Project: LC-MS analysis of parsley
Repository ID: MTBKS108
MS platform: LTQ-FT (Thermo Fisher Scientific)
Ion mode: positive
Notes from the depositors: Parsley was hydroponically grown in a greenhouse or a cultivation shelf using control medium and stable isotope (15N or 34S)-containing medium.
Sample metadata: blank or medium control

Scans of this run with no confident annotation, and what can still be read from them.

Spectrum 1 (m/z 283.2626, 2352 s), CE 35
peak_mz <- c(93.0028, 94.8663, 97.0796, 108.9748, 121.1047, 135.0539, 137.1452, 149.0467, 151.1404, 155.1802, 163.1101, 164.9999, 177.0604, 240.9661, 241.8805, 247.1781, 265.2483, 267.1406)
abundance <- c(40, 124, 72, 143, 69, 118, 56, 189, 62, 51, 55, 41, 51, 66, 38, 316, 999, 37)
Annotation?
Best ion formula, uncertain: C18H35O2+.

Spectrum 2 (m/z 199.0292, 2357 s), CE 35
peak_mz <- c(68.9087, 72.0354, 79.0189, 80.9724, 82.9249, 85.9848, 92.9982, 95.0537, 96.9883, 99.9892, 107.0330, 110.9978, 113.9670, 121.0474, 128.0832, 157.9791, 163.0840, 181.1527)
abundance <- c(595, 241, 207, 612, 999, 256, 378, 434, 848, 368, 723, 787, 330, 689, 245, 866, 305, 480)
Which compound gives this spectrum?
Unknown.

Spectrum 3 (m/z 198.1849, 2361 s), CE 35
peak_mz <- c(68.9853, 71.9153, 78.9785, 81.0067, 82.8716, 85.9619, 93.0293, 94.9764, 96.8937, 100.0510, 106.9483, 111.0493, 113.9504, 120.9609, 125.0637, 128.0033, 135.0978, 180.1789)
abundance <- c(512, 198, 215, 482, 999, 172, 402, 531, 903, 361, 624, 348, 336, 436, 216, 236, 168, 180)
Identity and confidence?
Best ion formula, uncertain: C12H24NO+. Some main peaks are unassigned, so the spectrum may be mixed.

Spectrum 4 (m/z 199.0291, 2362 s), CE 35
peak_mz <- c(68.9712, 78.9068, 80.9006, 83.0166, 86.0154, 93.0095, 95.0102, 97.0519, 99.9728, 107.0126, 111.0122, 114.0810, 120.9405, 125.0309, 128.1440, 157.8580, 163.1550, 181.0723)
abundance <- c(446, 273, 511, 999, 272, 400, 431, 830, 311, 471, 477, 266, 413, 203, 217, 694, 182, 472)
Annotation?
No annotation.

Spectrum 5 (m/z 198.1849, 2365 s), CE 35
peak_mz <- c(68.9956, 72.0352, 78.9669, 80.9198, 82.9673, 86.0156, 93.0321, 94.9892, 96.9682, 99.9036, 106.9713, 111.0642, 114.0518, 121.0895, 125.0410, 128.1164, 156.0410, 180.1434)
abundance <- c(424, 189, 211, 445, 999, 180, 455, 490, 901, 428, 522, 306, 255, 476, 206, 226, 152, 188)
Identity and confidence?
Best ion formula, uncertain: C12H24NO+. Some main peaks are unassigned, so the spectrum may be mixed.

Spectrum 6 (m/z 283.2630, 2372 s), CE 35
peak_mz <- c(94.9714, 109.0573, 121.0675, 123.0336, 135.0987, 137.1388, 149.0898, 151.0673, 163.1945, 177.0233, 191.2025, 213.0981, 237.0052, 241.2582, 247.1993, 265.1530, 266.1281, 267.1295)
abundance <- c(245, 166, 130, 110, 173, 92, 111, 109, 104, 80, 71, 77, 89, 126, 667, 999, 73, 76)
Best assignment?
Best ion formula, uncertain: C18H35O2+. This scan alone may not settle the call. Some main peaks are unassigned, so the spectrum may be mixed.

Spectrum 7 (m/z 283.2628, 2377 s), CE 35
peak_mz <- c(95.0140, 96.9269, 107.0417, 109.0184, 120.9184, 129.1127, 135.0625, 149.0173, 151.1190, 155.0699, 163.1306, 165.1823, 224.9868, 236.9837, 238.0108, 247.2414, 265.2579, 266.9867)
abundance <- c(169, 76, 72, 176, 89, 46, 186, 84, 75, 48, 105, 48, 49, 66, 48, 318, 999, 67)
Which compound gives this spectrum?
Ion C18H35O2+, likely [M+H]+ of C18H34O2; structure open. Some main peaks are unassigned, so the spectrum may be mixed.

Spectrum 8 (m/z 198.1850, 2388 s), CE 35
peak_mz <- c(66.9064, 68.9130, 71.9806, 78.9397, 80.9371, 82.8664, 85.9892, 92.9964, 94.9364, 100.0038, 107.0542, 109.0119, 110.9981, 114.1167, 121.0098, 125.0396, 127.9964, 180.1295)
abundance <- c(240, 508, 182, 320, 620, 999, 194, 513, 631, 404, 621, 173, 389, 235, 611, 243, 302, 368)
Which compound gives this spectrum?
Best ion formula, uncertain: C12H24NO+. Some main peaks are unassigned, so the spectrum may be mixed.

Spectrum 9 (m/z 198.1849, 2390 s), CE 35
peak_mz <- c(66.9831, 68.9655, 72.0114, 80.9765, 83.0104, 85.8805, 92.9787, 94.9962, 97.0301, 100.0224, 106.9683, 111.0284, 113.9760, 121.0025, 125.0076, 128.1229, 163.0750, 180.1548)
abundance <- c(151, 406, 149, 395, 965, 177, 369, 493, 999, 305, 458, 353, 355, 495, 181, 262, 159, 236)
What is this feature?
Best ion formula, uncertain: C12H24NO+. Some main peaks are unassigned, so the spectrum may be mixed.

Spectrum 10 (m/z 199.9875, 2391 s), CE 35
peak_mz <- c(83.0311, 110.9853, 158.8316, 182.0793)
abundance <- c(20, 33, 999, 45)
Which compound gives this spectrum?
Reads as inorganic or metal-containing ion. This scan alone may not settle the call. The spectrum may be mixed.

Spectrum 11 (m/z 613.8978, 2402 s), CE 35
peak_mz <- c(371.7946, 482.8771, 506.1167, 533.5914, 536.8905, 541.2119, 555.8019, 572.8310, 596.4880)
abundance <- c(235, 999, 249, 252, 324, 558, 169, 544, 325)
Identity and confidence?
Reads as inorganic or metal-containing ion.

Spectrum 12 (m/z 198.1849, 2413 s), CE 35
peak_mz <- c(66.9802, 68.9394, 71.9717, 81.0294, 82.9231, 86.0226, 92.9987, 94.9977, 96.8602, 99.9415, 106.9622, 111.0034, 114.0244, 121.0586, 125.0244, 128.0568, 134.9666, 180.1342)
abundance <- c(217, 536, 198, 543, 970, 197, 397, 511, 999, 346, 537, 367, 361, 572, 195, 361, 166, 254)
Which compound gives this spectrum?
Best ion formula, uncertain: C12H24NO+. Some main peaks are unassigned, so the spectrum may be mixed.

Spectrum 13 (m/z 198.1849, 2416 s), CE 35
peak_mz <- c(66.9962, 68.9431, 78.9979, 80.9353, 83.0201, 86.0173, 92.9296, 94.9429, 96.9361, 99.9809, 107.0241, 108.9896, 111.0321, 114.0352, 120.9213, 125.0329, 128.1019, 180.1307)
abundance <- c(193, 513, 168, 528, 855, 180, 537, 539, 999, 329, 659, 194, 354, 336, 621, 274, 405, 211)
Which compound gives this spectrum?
Best ion formula, uncertain: C12H24NO+. Some main peaks are unassigned, so the spectrum may be mixed.

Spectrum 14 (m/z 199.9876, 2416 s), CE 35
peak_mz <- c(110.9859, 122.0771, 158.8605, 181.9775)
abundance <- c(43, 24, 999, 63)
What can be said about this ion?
Reads as inorganic or metal-containing ion. This scan alone may not settle the call.

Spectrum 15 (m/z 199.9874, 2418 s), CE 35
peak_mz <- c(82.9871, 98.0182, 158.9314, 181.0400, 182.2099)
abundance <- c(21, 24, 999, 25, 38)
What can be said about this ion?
Reads as inorganic or metal-containing ion. This scan alone may not settle the call.

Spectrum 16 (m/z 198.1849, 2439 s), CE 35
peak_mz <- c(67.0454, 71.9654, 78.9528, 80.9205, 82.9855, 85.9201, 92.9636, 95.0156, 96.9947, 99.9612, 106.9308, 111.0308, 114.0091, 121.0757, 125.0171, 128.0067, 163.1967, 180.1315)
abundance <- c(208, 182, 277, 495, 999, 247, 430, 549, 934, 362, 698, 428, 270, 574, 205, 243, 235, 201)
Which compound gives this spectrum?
No annotation.

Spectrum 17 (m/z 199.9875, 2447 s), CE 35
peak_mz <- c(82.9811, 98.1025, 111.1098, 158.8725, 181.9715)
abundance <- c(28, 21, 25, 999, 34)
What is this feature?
Reads as inorganic or metal-containing ion.

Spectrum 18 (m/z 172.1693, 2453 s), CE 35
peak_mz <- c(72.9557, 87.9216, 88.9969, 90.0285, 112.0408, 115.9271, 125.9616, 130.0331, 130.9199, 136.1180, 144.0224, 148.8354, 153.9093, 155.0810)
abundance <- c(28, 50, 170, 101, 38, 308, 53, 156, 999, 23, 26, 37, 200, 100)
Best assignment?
Best ion formula, uncertain: C10H22NO+. Some main peaks are unassigned, so the spectrum may be mixed.

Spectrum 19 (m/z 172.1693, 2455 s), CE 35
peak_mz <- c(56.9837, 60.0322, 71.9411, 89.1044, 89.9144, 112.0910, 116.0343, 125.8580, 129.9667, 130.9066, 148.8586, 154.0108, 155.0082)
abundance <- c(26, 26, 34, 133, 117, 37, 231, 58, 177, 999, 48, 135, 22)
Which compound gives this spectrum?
Best ion formula, uncertain: C10H22NO+. This scan alone may not settle the call. Some main peaks are unassigned, so the spectrum may be mixed. The spectrum may be mixed.

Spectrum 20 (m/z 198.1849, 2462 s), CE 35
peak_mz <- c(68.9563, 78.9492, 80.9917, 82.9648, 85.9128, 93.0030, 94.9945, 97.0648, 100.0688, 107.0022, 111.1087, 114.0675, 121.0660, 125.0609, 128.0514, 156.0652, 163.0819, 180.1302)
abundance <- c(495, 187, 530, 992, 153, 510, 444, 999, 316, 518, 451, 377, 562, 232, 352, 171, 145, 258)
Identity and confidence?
Best ion formula, uncertain: C12H24NO+. Some main peaks are unassigned, so the spectrum may be mixed.

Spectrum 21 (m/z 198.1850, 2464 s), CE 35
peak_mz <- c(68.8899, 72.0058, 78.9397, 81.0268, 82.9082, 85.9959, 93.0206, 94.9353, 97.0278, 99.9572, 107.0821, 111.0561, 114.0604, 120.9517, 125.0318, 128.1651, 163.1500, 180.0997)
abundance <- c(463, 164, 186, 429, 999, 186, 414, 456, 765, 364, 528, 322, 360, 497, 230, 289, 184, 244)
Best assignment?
Best ion formula, uncertain: C12H24NO+. Some main peaks are unassigned, so the spectrum may be mixed.

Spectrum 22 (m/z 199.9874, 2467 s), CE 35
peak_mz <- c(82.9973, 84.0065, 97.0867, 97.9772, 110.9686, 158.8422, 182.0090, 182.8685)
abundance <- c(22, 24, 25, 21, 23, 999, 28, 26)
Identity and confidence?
Reads as inorganic or metal-containing ion. This scan alone may not settle the call.

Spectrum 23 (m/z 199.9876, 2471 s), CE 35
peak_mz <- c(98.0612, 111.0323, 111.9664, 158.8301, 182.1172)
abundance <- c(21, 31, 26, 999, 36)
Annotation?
Reads as inorganic or metal-containing ion. This scan alone may not settle the call.

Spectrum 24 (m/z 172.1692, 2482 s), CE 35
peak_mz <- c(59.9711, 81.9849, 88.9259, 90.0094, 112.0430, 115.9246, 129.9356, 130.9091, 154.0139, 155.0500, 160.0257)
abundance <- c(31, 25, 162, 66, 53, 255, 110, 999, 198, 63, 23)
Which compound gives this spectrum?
Best ion formula, uncertain: C10H22NO+. Some main peaks are unassigned, so the spectrum may be mixed.

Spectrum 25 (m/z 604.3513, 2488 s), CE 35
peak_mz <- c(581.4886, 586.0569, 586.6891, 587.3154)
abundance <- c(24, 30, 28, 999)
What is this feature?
Tentative formulas, best first: C30H56NO7P2+ (score 0.11, explains 62%).
